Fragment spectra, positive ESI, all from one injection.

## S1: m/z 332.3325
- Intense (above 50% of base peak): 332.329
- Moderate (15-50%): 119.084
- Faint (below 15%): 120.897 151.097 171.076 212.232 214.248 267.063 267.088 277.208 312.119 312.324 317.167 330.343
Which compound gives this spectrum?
Ion formula C23H42N+; adduct and structure open. A better scan would help confirm this. Eluted at 366 s.

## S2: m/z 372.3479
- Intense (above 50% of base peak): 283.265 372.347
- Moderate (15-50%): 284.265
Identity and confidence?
Ion formula C22H46NO3+; adduct and structure open. A better scan would help confirm this. Eluted at 367 s.
Peak assignments: m/z 283.265 C18H35O2+ loss of C4H11NO | m/z 372.347 precursor

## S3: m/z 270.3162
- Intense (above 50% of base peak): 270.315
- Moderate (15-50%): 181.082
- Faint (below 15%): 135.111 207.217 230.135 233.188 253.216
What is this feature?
Tentative composition C18H40N+. Eluted at 367 s.

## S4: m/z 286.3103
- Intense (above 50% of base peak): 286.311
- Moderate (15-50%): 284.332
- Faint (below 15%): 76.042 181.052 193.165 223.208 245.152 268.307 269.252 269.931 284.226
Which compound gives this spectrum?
Ion formula C18H40NO+; adduct and structure open. A better scan would help confirm this. Eluted at 368 s.

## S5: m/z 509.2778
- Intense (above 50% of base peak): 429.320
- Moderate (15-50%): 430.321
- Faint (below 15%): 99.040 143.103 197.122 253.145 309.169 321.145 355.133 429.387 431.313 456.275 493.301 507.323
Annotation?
C22H46NaO9S+; most likely C22H46O9S as [M+Na]+. No structure assigned. A better scan would help confirm this. Eluted at 368 s.
Peak assignments: m/z 99.040 C3H8NaO2+ | m/z 253.145 C11H25O4S+ | m/z 429.320 C22H46NaO6+ loss of SO3
Structure candidates for C22H46O9S [M+Na]+, most likely first: C12-alkyl-5-ethoxy-sulfate, CCCCCCCCCCCCOCCOCCOCCOCCOCCOS(=O)(=O)O 0.31 | not listed 0.69

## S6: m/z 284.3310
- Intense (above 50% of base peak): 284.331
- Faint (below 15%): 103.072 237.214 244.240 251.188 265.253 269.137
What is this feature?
Tentative composition C19H42N+. Eluted at 368 s.

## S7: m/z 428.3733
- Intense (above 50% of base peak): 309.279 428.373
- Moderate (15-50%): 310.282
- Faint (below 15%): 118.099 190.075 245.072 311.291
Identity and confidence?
Ion formula C25H50NO4+; adduct and structure open. A better scan would help confirm this. Eluted at 368 s.
Peak assignments: m/z 309.279 C20H37O2+ | m/z 428.373 precursor
Structure candidates for C25H50NO4 [M]+, most likely first: CCCCCCCCC=CCCCCCCCC(=O)OCC[N+](C)(CCO)CCO 0.10 | CCCCCCCCCCCCCCCC(CC(=O)OCC[N+](C)(C)C)OC(C)=O (in silico) 0.05 | not listed 0.85

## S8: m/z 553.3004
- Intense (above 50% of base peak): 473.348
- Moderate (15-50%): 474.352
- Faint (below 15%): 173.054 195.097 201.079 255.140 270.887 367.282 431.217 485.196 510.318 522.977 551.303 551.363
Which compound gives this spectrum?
Tentatively CCCCCCCCCCCCOCCOCCOCCOCCOCCOCCOS(=O)(=O)O or a related isomer (C24H50O10S, [M+Na]+). Likely class: Organic sulfuric acids and derivatives. A better scan would help confirm this. Eluted at 369 s.
Peak assignments: m/z 473.348 C24H50NaO7+ loss of SO3
Structure candidates for C24H50O10S [M+Na]+, most likely first: CCCCCCCCCCCCOCCOCCOCCOCCOCCOCCOS(=O)(=O)O 0.62 | not listed 0.38

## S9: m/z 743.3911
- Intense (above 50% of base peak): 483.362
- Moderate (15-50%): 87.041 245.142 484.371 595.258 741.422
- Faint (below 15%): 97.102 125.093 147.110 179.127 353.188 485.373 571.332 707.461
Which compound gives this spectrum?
Tentative composition C34H64O15P+. A better scan would help confirm this. Eluted at 373 s.

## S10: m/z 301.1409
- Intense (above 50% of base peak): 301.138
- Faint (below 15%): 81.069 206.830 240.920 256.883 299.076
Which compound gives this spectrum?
Tentative composition C16H22NaO4+. Eluted at 375 s.

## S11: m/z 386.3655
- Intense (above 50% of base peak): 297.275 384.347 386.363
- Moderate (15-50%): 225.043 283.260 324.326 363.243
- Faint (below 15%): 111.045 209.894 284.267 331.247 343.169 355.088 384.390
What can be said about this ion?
Tentative composition C23H48NO3+. A better scan would help confirm this. Eluted at 378 s.

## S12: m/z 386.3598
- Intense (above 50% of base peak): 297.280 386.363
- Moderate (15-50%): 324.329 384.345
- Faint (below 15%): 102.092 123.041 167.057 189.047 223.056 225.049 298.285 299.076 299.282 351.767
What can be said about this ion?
Tentative composition C23H48NO3+. A better scan would help confirm this. Eluted at 379 s.

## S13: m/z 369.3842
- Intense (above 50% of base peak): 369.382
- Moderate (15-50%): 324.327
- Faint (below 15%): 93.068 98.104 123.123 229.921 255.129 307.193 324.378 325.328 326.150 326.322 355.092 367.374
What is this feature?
C23H49N2O+; most likely C23H48N2O as [M+H]+. No structure assigned. Eluted at 379 s.

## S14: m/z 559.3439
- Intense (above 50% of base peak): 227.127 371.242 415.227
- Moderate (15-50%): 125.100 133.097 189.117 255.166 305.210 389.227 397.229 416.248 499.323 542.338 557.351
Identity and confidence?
Tentative composition C29H51O10+. A better scan would help confirm this. Some main peaks are unassigned, so the spectrum may be mixed. Eluted at 380 s.

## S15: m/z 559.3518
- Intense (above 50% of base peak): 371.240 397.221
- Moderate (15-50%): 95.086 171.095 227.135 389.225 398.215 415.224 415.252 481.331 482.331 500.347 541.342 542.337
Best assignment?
Tentative composition C29H51O10+. A better scan would help confirm this. Some main peaks are unassigned, so the spectrum may be mixed. Eluted at 381 s.

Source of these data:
Sample origin: Homo sapiens
MS platform: maXis
Preparation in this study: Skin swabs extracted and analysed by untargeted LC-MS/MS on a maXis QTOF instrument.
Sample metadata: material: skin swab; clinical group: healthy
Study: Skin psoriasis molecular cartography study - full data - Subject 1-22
